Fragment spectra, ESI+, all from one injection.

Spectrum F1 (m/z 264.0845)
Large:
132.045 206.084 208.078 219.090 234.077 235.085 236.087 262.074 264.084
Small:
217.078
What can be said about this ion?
Probably not a sample metabolite as such: calcium adduct ion, CaC11H18N3S+. It comes off at 392 s.

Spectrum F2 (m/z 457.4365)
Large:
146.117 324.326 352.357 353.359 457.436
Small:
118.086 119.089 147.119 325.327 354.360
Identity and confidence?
Tentatively CCCCCCCCC=CCCCCCCCCN(CCO)CCCN(CCO)CCO or a related isomer (C27H56N2O3, [M+H]+). It comes off at 416 s.
Peak formulas, by exact mass: 118.086 C5H12NO2+; 146.117 C7H16NO2+; 324.326 C21H42NO+; 352.357 C23H46NO+; 457.436 precursor
Chance of each structure for C27H56N2O3 [M+H]+: CCCCCCCCC=CCCCCCCCCN(CCO)CCCN(CCO)CCO: 0.65; something else: 0.35

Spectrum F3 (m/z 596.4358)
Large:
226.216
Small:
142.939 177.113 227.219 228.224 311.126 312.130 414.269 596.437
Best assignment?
Likely formula C30H61NO10 ([M+H]+, ion C30H62NO10+). A better scan would help confirm this. It comes off at 430 s.
Peak formulas, by exact mass: 226.216 C14H28NO+; 414.269 C18H40NO9+; 596.437 precursor

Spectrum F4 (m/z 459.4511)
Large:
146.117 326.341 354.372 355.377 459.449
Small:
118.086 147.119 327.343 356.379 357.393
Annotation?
[M+H]+ of C27H58N2O3; probably olaflur, CCCCCCCCCCCCCCCCCCN(CCO)CCCN(CCO)CCO or a near isomer. Class: Organonitrogen compounds. It comes off at 447 s.
Peak formulas, by exact mass: 118.086 C5H12NO2+; 146.117 C7H16NO2+; 326.341 C21H44NO+; 354.372 C23H48NO+; 459.449 precursor
Chance of each structure for C27H58N2O3 [M+H]+: olaflur, CCCCCCCCCCCCCCCCCCN(CCO)CCCN(CCO)CCO: 0.73; something else: 0.27

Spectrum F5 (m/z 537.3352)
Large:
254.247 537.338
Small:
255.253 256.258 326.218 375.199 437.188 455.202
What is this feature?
Ion formula probably C28H50NaO8+. A better scan would help confirm this. Much of the strong signal is not assigned to this ion. It comes off at 479 s.

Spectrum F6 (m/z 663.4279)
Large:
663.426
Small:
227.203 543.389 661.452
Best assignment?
Tentatively CCCCCCCCCCCC(=O)OCCOCCOCCOCCOCCOCCOCCOCCOCCOCCO or a related isomer (C32H64O12, [M+Na]+). A better scan would help confirm this. It comes off at 495 s.
Chance of each structure for C32H64O12 [M+Na]+: CCCCCCCCCCCC(=O)OCCOCCOCCOCCOCCOCCOCCOCCOCCOCCO: 0.56; something else: 0.44

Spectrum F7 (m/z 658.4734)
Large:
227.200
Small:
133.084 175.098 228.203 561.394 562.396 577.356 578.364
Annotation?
[M+NH4]+ of C32H64O12; probably CCCCCCCCCCCC(=O)OCCOCCOCCOCCOCCOCCOCCOCCOCCOCCO or a near isomer. It comes off at 495 s.
Peak formulas, by exact mass: 175.098 C8H15O4+; 227.200 C14H27O2+; 561.394 C30H57O9+ (C2H11NO3 lost); 562.396 C29H56NO9+ (C3H12O3 lost)
Chance of each structure for C32H64O12 [M+NH4]+: CCCCCCCCCCCC(=O)OCCOCCOCCOCCOCCOCCOCCOCCOCCOCCO: 0.72; something else: 0.28

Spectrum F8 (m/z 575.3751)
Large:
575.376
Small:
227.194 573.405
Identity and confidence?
Ion formula probably C28H56NaO10+. A better scan would help confirm this. It comes off at 497 s.

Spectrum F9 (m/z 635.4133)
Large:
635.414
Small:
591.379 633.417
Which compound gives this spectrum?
The ion is C31H64KO10+. Another ion of the same compound would help confirm this. It comes off at 545 s.

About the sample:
Organism listed for the study: Homo sapiens
Acquired on: maXis
Health: no asthma
Material: child mattress dust
Dataset: Mattress Dust
Repository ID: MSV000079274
